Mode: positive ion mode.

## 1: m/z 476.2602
70.0654/339 C4H8N+;72.0810/255 C4H10N+;89.0597/239 C4H9O2+;95.0490/84 C6H7O+;116.0705/422 C5H10NO2+;126.0550/50 C6H8NO2+;133.0859/190;150.0912/311 C9H12NO+;171.1497/96 C9H19N2O+;178.1226/131 C11H16NO+;180.1015/132 C10H14NO2+;198.1122/773 C10H16NO3+;199.1438/85 C10H19N2O2+;214.1436/226 C11H20NO3+;216.1231/999 C10H18NO4+;234.1343/210 C10H20NO5+;245.1489/99 C11H21N2O4+;249.1594/935 C14H21N2O2+;277.1540/725;279.1688/135;297.1803/885 C15H25N2O4+ (loss of C6H13NO5);307.1652/202;315.1898/122;325.1751/368 C16H25N2O5+ (loss of C5H13NO4);343.1855/96 C16H27N2O6+ (loss of C5H11NO3);392.2170/326 C20H30N3O5+ (loss of CH8O4);422.2284/233 C21H32N3O6+ (loss of 3 H2O);440.2383/91 C21H34N3O7+ (loss of 2 H2O)
Result: Likely formula C21H37N3O9 ([M+H]+, ion C21H38N3O9+). (p = 0.83). Eluted at 87 s.
Chance of each structure for C21H37N3O9 [M+H]+: CC(C)C(NCC(=O)C(O)C(O)C(O)CO)C(=O)NC(C(=O)N1CCCC1C(=O)O)C(C)C (in silico) 0.11 | something else 0.89

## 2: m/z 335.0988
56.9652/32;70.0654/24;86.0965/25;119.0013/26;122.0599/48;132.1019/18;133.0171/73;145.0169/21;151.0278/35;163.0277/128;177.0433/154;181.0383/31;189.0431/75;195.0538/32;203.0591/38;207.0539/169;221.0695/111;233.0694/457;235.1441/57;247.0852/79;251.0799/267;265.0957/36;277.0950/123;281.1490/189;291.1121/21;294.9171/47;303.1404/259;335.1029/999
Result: Reads as metal adduct ion. (p = 0.61). Eluted at 85 s.

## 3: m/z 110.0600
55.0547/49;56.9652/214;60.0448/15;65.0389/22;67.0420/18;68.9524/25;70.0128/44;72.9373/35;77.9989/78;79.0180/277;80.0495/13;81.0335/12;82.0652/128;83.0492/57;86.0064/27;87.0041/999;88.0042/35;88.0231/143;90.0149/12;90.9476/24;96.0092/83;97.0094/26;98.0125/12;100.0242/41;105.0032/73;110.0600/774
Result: Tentative composition C6H8NO+. Possibly formed in the source. Eluted at 92 s.

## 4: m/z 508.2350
70.0654/18 C4H8N+;86.0964/111 C5H12N+;89.0597/82 C4H9O2+;96.0441/21 C5H6NO+;126.0549/44 C6H8NO2+;133.0860/55;134.0893/20;164.1069/235 C10H14NO+;194.1177/88 C11H16NO2+;196.1329/24 C11H18NO2+;199.1805/44;212.1280/236 C11H18NO3+;227.1752/25;230.1385/331 C11H20NO4+;248.1480/25;263.1751/24;277.1905/338;305.1562/352 C12H26NaO7+;305.1859/102;307.2021/77;311.1576/22;317.1839/19;325.2113/126;335.1975/46;343.2227/20;424.2449/186;454.2583/75;508.2364/999 C20H39NNaO12+ precursor
Result: Likely formula C20H39NO12 ([M+Na]+, ion C20H39NNaO12+). This scan alone may not settle the call. (p = 0.76). Eluted at 86 s.
Chance of each structure for C20H39NO12 [M+Na]+: CC(=O)NC1C(OCCOCCOCCOCCOCCOCCO)OC(CO)C(O)C1O (in silico) 0.15 | something else 0.85

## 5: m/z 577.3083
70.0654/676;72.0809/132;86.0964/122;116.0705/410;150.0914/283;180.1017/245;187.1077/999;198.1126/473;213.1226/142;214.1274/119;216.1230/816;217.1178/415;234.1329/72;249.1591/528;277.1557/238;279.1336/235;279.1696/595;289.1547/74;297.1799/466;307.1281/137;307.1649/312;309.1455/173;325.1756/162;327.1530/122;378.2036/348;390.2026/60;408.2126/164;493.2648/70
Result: By mass alone: 150.0914 C9H12NO+, 116.0705 C5H10NO2+, 86.0964 C5H12N+, 72.0809 C4H10N+, 70.0654 C4H8N+. Commonly read as 70.0654 (proline immonium), though other structures fit. Formula: undetermined. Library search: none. Eluted at 89 s.

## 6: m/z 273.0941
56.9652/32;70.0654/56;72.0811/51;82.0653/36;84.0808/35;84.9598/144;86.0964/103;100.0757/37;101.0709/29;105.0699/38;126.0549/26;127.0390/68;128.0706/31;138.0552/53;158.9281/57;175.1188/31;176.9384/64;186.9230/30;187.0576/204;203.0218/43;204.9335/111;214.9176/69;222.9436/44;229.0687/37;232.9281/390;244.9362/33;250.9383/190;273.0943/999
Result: Reads as inorganic or metal-containing ion. This scan alone may not settle the call. (p = 0.78). Eluted at 87 s.

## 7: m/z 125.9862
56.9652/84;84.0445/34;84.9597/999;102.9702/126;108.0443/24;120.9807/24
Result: Probably not a sample metabolite as such: calcium adduct ion, CaC3H4NO2+. (p = 0.65). Eluted at 90 s.

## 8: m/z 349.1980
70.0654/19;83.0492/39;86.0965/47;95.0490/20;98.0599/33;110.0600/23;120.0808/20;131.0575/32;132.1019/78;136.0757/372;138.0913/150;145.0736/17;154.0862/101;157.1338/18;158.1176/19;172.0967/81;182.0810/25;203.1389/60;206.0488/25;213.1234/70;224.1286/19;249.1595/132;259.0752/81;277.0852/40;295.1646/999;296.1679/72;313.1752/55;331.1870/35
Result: Tentative composition C18H30NaO5+. The call may need more than this one scan. Eluted at 89 s.

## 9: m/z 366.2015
70.0653/124 C4H8N+;72.0810/519 C4H10N+;85.0283/29;86.0602/83 C4H8NO+;86.0965/72 C5H12N+;87.0440/82 C4H7O2+;89.0597/37;90.9766/96;109.0285/31;120.0807/999 C8H10N+;121.0649/32;126.0548/29;136.0759/26;138.0548/67 C7H8NO2+;171.1378/62 C10H19O2+ (loss of C8H9N3O3);207.0545/29;219.1495/417 C13H19N2O+ (loss of C5H9NO4);247.1441/121 C14H19N2O2+ (loss of C4H9NO3);249.1232/81 C13H17N2O3+ (loss of C5H11NO2);259.1438/33;267.1337/73 C13H19N2O4+ (loss of C5H9NO);277.0944/88;315.8847/59;321.1220/234;324.2017/180;343.8813/65;347.1672/272;348.1693/96
Result: Likely formula C18H27N3O5 ([M+H]+, ion C18H28N3O5+). (p = 0.87). Eluted at 91 s.

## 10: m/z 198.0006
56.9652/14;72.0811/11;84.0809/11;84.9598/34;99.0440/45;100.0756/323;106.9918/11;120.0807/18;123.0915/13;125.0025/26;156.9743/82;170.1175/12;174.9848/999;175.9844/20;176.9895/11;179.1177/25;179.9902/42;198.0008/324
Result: Probably not a sample metabolite as such: calcium adduct ion, CaC5H8N3OS+. (p = 0.62). Eluted at 85 s.

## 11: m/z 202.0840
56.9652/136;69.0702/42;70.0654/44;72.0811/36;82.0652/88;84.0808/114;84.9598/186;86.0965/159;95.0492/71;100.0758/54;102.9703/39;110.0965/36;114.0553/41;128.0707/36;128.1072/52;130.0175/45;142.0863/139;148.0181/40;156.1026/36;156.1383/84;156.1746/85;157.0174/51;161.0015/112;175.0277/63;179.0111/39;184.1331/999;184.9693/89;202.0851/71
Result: Tentative composition C10H13NNaO2+. This ion alone may not settle the call. Much of the strong signal is not assigned to this ion. Eluted at 93 s.

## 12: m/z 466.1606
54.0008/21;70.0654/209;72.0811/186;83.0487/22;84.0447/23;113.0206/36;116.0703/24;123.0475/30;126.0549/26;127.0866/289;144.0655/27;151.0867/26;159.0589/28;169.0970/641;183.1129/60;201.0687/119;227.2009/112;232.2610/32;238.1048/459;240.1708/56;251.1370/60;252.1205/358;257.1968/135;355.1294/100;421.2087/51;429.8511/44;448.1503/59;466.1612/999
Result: By mass alone: 169.0970 C8H13N2O2+, 127.0866 C6H11N2O+, 72.0811 C4H10N+, 70.0654 C4H8N+. Commonly read as 70.0654 (proline immonium), though other structures fit. Candidate ion formulas, none certain: C25H28N3O2S2+, score 0.11. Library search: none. Eluted at 94 s.

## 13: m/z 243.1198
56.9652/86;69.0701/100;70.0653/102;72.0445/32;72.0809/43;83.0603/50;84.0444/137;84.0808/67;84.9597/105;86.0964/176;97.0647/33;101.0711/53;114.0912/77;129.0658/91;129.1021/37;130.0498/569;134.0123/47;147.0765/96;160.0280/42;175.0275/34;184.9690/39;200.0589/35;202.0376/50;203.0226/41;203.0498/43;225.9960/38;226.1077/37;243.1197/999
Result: By mass alone: 114.0912 C6H12NO+, 101.0711 C4H9N2O+, 86.0964 C5H12N+, 84.0808 C5H10N+, 84.0444 C4H6NO+, 83.0603 C4H7N2+, 72.0809 C4H10N+, 72.0445 C3H6NO+, 69.0701 C5H9+. Commonly read as 86.0964 (leucine or isoleucine immonium), 84.0444 (glutamate or glutamine fragment), though other structures fit. Formula: undetermined. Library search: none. Eluted at 87 s.

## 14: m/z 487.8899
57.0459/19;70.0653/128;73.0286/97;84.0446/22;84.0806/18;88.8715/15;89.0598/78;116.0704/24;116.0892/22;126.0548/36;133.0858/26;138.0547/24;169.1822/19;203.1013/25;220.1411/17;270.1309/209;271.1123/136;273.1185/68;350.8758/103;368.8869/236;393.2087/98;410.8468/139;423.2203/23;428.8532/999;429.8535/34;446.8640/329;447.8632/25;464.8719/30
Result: Reads as inorganic or metal-containing ion. (p = 0.80). Eluted at 90 s.

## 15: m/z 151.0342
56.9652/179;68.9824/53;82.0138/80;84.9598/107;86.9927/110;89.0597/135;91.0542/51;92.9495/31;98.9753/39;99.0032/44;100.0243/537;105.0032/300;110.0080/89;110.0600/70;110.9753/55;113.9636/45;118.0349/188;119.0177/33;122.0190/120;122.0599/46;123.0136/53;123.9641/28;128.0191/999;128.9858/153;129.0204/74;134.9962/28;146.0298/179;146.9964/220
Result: By mass alone: 91.0542 C7H7+. Formula: undetermined. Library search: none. Eluted at 91 s.

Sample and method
Species: Homo sapiens
Acquired on: Q Exactive
Study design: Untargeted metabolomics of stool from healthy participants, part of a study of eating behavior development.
Extract: ethanol-water (9:1)
Material: stool
Clinical group: healthy
Method: C18 RP-UHPLC, Q Exactive, positive mode
Project: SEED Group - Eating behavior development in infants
